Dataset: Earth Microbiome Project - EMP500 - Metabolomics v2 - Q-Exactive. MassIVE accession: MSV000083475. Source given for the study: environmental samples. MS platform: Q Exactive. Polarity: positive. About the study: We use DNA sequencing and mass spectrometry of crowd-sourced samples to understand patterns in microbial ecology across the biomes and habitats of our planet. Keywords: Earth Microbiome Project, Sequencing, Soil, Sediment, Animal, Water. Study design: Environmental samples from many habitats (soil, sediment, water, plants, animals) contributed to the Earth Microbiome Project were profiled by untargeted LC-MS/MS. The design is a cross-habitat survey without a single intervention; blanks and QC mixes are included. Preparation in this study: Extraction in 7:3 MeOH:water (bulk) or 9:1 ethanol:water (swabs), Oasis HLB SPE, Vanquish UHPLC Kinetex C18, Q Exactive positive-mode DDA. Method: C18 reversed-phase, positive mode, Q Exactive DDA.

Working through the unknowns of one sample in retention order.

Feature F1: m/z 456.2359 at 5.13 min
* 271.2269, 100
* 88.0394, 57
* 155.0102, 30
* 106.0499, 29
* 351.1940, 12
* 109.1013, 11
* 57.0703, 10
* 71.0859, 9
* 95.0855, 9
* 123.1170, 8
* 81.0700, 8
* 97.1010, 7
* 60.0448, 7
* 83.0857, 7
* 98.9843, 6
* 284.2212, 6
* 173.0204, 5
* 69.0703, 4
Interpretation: Tentatively the lipid LPS 13:0 (C19H38NO9P, [M+H]+). Confidence 0.70.
Peak assignments: 351.1940 C16H32O6P+ (loss of C3H7NO3); 284.2212 C16H30NO3+ (loss of C3H9O6P); 271.2269 C16H31O3+ (loss of C3H8NO6P); 173.0204 C3H10O6P+; 155.0102 C3H8O5P+; 123.1170 C9H15+; 109.1013 C8H13+; 106.0499 C3H8NO3+; 98.9843 H4O4P+; 97.1010 C7H13+; 95.0855 C7H11+; 88.0394 C3H6NO2+; 83.0857 C6H11+; 81.0700 C6H9+; 71.0859 C5H11+; 69.0703 C5H9+; 60.0448 C2H6NO+; 57.0703 C4H9+

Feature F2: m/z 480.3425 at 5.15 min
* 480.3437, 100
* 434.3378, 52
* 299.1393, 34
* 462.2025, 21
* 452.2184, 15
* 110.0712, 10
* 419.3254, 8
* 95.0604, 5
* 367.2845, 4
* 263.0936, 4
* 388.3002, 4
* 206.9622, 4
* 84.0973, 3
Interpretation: Losses from the precursor: CH2O2 to 434.3378. Low-mass fragments fit 110.0712 C5H8N3+, 95.0604 C5H7N2+. Often a marker: 110.0712 (histidine immonium); isomers are possible.

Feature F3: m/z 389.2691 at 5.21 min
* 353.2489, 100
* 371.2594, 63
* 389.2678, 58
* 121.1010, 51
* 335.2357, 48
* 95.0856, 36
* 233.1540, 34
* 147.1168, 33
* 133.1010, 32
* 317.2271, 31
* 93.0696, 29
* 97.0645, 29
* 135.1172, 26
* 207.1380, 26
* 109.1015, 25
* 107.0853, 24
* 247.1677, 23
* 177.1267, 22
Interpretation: Ion formula C24H37O4+; adduct and structure open. Confidence 0.99.
Structure candidates for C24H36O4 [M+H]+, most likely first: 3beta-Hydroxy-7-oxochol-5-en-24-oic Acid, CC(CCC(=O)O)C1CCC2C3C(=O)C=C4CC(O)CCC4(C)C3CCC12C (0.24); 3,6-Diketocholanic acid, CC(CCC(=O)O)C1CCC2C3CC(=O)C4CC(=O)CCC4(C)C3CCC12C (0.11); not listed (0.65)
Peak assignments: 389.2678 C24H37O4+ precursor; 317.2271 C24H29+ (loss of H8O4); 233.1540 C15H21O2+ (loss of C9H16O2); 207.1380 C13H19O2+ (loss of C11H18O2); 177.1267 C12H17O+; 147.1168 C11H15+; 135.1172 C10H15+; 133.1010 C10H13+; 121.1010 C9H13+; 109.1015 C8H13+; 107.0853 C8H11+; 97.0645 C6H9O+; 95.0856 C7H11+; 93.0696 C7H9+

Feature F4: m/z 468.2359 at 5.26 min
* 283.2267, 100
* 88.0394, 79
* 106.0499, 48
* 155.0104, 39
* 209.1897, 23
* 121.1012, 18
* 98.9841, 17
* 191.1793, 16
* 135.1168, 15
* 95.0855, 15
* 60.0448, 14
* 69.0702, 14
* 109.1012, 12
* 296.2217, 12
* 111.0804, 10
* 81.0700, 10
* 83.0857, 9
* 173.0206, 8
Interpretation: Tentatively the lipid LPS 14:1 (C20H38NO9P, [M+H]+). Confidence 0.59.
Peak assignments: 296.2217 C17H30NO3+ (loss of C3H9O6P); 283.2267 C17H31O3+ (loss of C3H8NO6P); 209.1897 C14H25O+; 191.1793 C14H23+; 173.0206 C3H10O6P+; 155.0104 C3H8O5P+; 135.1168 C10H15+; 121.1012 C9H13+; 111.0804 C7H11O+; 109.1012 C8H13+; 106.0499 C3H8NO3+; 98.9841 H4O4P+; 95.0855 C7H11+; 88.0394 C3H6NO2+; 83.0857 C6H11+; 81.0700 C6H9+; 69.0702 C5H9+; 60.0448 C2H6NO+

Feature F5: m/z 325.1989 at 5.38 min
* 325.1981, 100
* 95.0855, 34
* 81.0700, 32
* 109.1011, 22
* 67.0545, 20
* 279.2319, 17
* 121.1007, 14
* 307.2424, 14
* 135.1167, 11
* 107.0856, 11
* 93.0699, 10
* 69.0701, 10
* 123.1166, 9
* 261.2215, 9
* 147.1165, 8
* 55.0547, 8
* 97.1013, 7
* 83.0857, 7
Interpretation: Best ion formula, uncertain: C16H30NaO5+. Another ion of the same compound would help confirm this. Confidence 0.84.
Peak assignments: 325.1981 C16H30NaO5+ precursor; 147.1165 C11H15+ (loss of C5H15NaO5); 135.1167 C10H15+ (loss of C6H15NaO5); 123.1166 C9H15+; 121.1007 C9H13+; 109.1011 C8H13+; 107.0856 C8H11+; 97.1013 C7H13+; 95.0855 C7H11+; 93.0699 C7H9+; 83.0857 C6H11+; 81.0700 C6H9+; 69.0701 C5H9+; 67.0545 C5H7+; 55.0547 C4H7+

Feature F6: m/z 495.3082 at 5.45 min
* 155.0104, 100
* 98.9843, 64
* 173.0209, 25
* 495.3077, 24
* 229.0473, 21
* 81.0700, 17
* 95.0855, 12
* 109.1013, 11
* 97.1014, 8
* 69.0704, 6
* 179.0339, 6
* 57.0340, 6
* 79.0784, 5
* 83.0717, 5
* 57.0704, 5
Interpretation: Likely formula C24H47O8P ([M+H]+, ion C24H48O8P+). Confidence 0.99.
Peak assignments: 495.3077 C24H48O8P+ precursor; 229.0473 C6H14O7P+; 179.0339 C9H7O4+; 173.0209 C3H10O6P+; 155.0104 C3H8O5P+; 109.1013 C8H13+; 98.9843 H4O4P+; 97.1014 C7H13+; 95.0855 C7H11+; 81.0700 C6H9+; 69.0704 C5H9+; 57.0704 C4H9+; 57.0340 C3H5O+

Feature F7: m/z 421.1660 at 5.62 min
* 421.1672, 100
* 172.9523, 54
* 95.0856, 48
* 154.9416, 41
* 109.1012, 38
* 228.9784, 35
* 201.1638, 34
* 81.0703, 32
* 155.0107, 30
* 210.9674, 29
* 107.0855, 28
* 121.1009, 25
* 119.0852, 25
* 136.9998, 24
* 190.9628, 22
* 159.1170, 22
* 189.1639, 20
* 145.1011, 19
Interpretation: Low-mass fragments fit 159.1170 C12H15+, 145.1011 C11H13+, 121.1009 C9H13+, 119.0852 C9H11+, 109.1012 C8H13+, 107.0855 C8H11+, 95.0856 C7H11+, 81.0703 C6H9+.

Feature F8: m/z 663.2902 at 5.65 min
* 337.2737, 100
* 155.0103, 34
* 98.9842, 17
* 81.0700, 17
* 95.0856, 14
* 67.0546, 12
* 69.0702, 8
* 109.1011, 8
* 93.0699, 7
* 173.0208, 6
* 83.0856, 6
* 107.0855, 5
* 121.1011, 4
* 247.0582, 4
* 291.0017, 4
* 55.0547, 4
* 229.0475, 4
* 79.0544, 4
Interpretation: Low-mass fragments fit 109.1011 C8H13+, 107.0855 C8H11+, 95.0856 C7H11+, 93.0699 C7H9+, 83.0856 C6H11+, 81.0700 C6H9+, 69.0702 C5H9+, 67.0546 C5H7+.

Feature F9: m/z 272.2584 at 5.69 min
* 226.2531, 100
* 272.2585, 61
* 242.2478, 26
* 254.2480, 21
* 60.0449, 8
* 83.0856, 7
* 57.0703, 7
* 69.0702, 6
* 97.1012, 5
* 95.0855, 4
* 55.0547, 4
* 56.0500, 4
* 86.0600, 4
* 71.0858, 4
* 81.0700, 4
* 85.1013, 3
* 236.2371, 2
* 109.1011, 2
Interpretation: Tentatively 3-dehydrohexadecasphinganine, CCCCCCCCCCCCCC(=O)C(N)CO or a related isomer (C16H33NO2, [M+H]+). Confidence 0.52.
Structure candidates for C16H33NO2 [M+H]+, most likely first: 3-dehydrohexadecasphinganine, CCCCCCCCCCCCCC(=O)C(N)CO (0.52); not listed (0.48)
Peak assignments: 272.2585 C16H34NO2+ precursor; 254.2480 C16H32NO+ (loss of H2O); 242.2478 C15H32NO+ (loss of CH2O); 226.2531 C15H32N+ (loss of CH2O2); 97.1012 C7H13+ (loss of C9H21NO2); 95.0855 C7H11+ (loss of C9H23NO2); 83.0856 C6H11+ (loss of C10H23NO2); 69.0702 C5H9+; 60.0449 C2H6NO+; 57.0703 C4H9+; 56.0500 C3H6N+; 55.0547 C4H7+

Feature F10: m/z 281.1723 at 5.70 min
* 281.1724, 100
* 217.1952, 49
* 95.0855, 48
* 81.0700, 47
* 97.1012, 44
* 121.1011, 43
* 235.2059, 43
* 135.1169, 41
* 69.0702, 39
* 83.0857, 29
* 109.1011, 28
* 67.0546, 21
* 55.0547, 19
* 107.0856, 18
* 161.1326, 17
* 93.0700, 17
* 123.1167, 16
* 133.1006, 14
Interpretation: Best ion formula, uncertain: C14H26NaO4+. Confidence 0.76.
Peak assignments: 281.1724 C14H26NaO4+ precursor; 161.1326 C12H17+ (loss of C2H9NaO4); 135.1169 C10H15+ (loss of C4H11NaO4); 133.1006 C10H13+ (loss of C4H13NaO4); 123.1167 C9H15+ (loss of C5H11NaO4); 121.1011 C9H13+ (loss of C5H13NaO4); 109.1011 C8H13+ (loss of C6H13NaO4); 107.0856 C8H11+ (loss of C6H15NaO4); 97.1012 C7H13+ (loss of C7H13NaO4); 95.0855 C7H11+ (loss of C7H15NaO4); 93.0700 C7H9+ (loss of C7H17NaO4); 83.0857 C6H11+ (loss of C8H15NaO4); 81.0700 C6H9+; 69.0702 C5H9+; 67.0546 C5H7+; 55.0547 C4H7+

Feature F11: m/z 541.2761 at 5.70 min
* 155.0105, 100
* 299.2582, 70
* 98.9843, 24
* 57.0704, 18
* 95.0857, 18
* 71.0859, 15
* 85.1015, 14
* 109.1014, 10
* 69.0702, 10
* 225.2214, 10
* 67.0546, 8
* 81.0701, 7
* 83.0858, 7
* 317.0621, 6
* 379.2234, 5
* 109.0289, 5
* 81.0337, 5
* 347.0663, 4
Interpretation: Tentatively the lipid LPI 15:0 (C24H47O12P, [M+H-H2O]+). Confidence 0.67.
Peak assignments: 379.2234 C18H36O6P+ (loss of C6H10O5); 299.2582 C18H35O3+; 225.2214 C15H29O+; 155.0105 C3H8O5P+; 109.1014 C8H13+; 109.0289 C6H5O2+; 98.9843 H4O4P+; 95.0857 C7H11+; 85.1015 C6H13+; 83.0858 C6H11+; 81.0701 C6H9+; 81.0337 C5H5O+; 71.0859 C5H11+; 69.0702 C5H9+; 67.0546 C5H7+; 57.0704 C4H9+

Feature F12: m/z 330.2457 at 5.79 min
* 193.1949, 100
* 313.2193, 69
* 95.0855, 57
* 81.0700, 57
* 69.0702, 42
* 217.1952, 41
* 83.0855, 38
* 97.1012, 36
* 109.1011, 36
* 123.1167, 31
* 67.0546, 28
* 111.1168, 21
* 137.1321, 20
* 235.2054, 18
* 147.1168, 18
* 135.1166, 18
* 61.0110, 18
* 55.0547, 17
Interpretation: Losses from the precursor: NH3 to 313.2193. Formula candidates: C18H36NO2S+ (100% of fragment height). Assuming C18H36NO2S+: fragments: 313.2193 C18H33O2S+, 235.2054 C16H27O+, 217.1952 C16H25+, 193.1949 C14H25+, 147.1168 C11H15+, 137.1321 C10H17+, 135.1166 C10H15+, 123.1167 C9H15+, 111.1168 C8H15+, 109.1011 C8H13+, 97.1012 C7H13+, 95.0855 C7H11+, 83.0855 C6H11+, 81.0700 C6H9+, 69.0702 C5H9+, 67.0546 C5H7+, 61.0110 C2H5S+, 55.0547 C4H7+.

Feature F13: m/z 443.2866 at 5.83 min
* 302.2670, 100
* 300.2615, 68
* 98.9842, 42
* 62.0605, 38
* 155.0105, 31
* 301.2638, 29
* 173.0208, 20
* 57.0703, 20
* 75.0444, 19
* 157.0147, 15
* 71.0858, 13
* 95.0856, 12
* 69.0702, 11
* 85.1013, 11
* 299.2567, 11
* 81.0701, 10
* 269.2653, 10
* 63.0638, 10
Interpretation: Losses from the precursor: C2H8NO4P to 302.2670. Low-mass fragments fit 95.0856 C7H11+, 85.1013 C6H13+, 81.0701 C6H9+, 75.0444 C3H7O2+, 71.0858 C5H11+, 69.0702 C5H9+, 62.0605 C2H8NO+, 57.0703 C4H9+.

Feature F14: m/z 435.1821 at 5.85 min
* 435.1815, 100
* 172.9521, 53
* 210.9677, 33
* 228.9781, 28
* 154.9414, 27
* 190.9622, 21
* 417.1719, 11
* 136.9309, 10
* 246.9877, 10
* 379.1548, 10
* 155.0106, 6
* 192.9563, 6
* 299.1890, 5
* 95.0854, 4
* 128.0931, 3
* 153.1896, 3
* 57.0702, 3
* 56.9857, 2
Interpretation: Losses from the precursor: H2O to 417.1719. Low-mass fragments fit 95.0854 C7H11+, 57.0702 C4H9+.

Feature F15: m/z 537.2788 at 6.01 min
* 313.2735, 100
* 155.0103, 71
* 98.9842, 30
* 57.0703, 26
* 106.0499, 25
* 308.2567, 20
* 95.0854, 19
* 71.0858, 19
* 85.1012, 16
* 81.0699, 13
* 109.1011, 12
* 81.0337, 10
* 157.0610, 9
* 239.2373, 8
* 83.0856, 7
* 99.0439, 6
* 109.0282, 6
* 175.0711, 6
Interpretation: Best ion formula, uncertain: C23H47NaO10P+. Another ion of the same compound would help confirm this. Confidence 0.57.
Peak assignments: 313.2735 C19H37O3+; 239.2373 C16H31O+; 109.1011 C8H13+; 109.0282 C6H5O2+; 99.0439 C5H7O2+; 95.0854 C7H11+; 85.1012 C6H13+; 83.0856 C6H11+; 81.0699 C6H9+; 81.0337 C5H5O+; 71.0858 C5H11+; 57.0703 C4H9+

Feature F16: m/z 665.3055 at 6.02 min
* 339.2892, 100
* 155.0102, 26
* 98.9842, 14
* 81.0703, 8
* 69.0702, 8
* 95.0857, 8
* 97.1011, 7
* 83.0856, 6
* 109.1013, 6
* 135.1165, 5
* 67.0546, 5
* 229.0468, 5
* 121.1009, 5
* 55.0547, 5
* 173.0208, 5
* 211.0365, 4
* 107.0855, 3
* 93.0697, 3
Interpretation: Low-mass fragments fit 135.1165 C10H15+, 121.1009 C9H13+, 109.1013 C8H13+, 97.1011 C7H13+, 95.0857 C7H11+, 83.0856 C6H11+, 81.0703 C6H9+, 69.0702 C5H9+, 67.0546 C5H7+.

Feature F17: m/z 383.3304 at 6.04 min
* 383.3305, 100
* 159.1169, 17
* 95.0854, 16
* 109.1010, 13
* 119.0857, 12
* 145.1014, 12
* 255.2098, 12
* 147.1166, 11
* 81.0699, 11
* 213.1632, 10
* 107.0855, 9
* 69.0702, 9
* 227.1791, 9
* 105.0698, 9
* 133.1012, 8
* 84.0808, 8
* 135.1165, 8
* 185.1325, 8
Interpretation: Low-mass fragments fit 159.1169 C12H15+, 147.1166 C11H15+, 145.1014 C11H13+, 135.1165 C10H15+, 133.1012 C10H13+, 119.0857 C9H11+, 109.1010 C8H13+, 107.0855 C8H11+, 105.0698 C8H9+, 95.0854 C7H11+, 84.0808 C5H10N+, 81.0699 C6H9+, 69.0702 C5H9+. Often a marker: 84.0808 (lysine or pipecolate immonium); isomers are possible.

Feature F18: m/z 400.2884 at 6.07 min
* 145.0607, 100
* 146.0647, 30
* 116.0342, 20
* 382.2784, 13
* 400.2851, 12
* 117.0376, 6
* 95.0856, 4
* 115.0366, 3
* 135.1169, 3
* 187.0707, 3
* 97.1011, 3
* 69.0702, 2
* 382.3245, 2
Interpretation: Best ion formula, uncertain: C21H39N2O5+. What was isolated is the M+1 isotope of that ion. Confidence 0.83.

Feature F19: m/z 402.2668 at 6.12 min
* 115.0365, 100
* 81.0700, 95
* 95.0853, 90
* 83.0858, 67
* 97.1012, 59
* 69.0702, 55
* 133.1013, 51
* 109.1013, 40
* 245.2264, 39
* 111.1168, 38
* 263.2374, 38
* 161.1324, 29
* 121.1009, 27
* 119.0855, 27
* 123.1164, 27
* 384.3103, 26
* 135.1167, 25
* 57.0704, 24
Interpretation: Best ion formula, uncertain: C21H40NO4S+. Confidence 0.80.
Peak assignments: 263.2374 C18H31O+ (loss of C3H9NO3S); 245.2264 C18H29+ (loss of C3H11NO4S); 161.1324 C12H17+; 135.1167 C10H15+; 133.1013 C10H13+; 123.1164 C9H15+; 121.1009 C9H13+; 119.0855 C9H11+; 111.1168 C8H15+; 109.1013 C8H13+; 97.1012 C7H13+; 95.0853 C7H11+; 83.0858 C6H11+; 81.0700 C6H9+; 69.0702 C5H9+; 57.0704 C4H9+

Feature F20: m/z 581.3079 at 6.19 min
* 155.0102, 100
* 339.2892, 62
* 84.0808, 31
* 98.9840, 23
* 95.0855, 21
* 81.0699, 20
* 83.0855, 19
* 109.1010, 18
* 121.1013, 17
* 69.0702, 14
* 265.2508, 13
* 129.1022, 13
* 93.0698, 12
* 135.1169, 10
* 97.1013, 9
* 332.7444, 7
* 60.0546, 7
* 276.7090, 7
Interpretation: Low-mass fragments fit 135.1169 C10H15+, 129.1022 C6H13N2O+, 121.1013 C9H13+, 109.1010 C8H13+, 97.1013 C7H13+, 95.0855 C7H11+, 93.0698 C7H9+, 84.0808 C5H10N+, 83.0855 C6H11+, 81.0699 C6H9+, 69.0702 C5H9+. Often a marker: 84.0808 (lysine or pipecolate immonium); isomers are possible.

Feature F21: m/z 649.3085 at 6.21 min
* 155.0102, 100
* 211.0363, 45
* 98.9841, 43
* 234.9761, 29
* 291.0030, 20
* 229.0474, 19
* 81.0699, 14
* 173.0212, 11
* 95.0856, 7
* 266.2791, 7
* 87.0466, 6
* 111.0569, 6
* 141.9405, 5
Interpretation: Best ion formula, uncertain: C27H55O13P2+. Confidence 0.61.
Peak assignments: 291.0030 C6H13O9P2+; 234.9761 C3H9O8P2+; 229.0474 C6H14O7P+; 211.0363 C6H12O6P+; 173.0212 C3H10O6P+; 155.0102 C3H8O5P+; 98.9841 H4O4P+; 95.0856 C7H11+; 81.0699 C6H9+

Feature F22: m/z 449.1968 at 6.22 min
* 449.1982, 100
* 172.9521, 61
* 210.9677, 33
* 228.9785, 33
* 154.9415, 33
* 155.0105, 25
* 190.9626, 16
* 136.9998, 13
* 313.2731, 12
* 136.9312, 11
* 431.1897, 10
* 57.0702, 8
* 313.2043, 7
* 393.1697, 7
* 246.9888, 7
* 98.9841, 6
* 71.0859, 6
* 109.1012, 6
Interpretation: Low-mass fragments fit 109.1012 C8H13+, 71.0859 C5H11+, 57.0702 C4H9+.

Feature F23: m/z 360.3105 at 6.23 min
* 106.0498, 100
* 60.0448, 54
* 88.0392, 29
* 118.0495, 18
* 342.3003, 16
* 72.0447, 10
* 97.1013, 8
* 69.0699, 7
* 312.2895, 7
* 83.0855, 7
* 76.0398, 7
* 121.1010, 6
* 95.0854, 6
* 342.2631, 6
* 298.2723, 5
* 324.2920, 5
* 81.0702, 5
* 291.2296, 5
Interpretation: Likely formula C20H41NO4 ([M+H]+, ion C20H42NO4+). This scan alone may not settle the call. Confidence 0.79.
Peak assignments: 342.3003 C20H40NO3+ (loss of H2O); 312.2895 C19H38NO2+ (loss of CH4O2); 121.1010 C9H13+; 118.0495 C4H8NO3+; 106.0498 C3H8NO3+; 97.1013 C7H13+; 95.0854 C7H11+; 88.0392 C3H6NO2+; 83.0855 C6H11+; 81.0702 C6H9+; 76.0398 C2H6NO2+; 72.0447 C3H6NO+; 69.0699 C5H9+; 60.0448 C2H6NO+

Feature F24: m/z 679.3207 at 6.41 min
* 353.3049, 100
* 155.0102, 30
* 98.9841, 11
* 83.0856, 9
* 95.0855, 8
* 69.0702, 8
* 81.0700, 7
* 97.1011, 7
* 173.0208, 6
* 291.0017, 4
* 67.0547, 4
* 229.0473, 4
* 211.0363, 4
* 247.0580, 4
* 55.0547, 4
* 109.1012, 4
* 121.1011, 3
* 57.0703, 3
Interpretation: Low-mass fragments fit 97.1011 C7H13+, 95.0855 C7H11+, 83.0856 C6H11+, 81.0700 C6H9+, 69.0702 C5H9+.

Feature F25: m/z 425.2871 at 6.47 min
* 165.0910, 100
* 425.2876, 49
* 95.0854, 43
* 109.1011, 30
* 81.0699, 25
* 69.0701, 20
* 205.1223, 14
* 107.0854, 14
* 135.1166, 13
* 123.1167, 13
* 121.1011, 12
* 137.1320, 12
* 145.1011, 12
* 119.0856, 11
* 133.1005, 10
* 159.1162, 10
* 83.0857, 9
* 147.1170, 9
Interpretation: Best ion formula, uncertain: C22H42NaO6+. Another ion of the same compound would help confirm this. Confidence 0.63.
Peak assignments: 425.2876 C22H42NaO6+ precursor; 205.1223 C13H17O2+; 165.0910 C10H13O2+; 159.1162 C12H15+; 147.1170 C11H15+; 145.1011 C11H13+; 137.1320 C10H17+; 135.1166 C10H15+; 133.1005 C10H13+; 123.1167 C9H15+; 121.1011 C9H13+; 119.0856 C9H11+; 109.1011 C8H13+; 107.0854 C8H11+; 95.0854 C7H11+; 83.0857 C6H11+; 81.0699 C6H9+; 69.0701 C5H9+
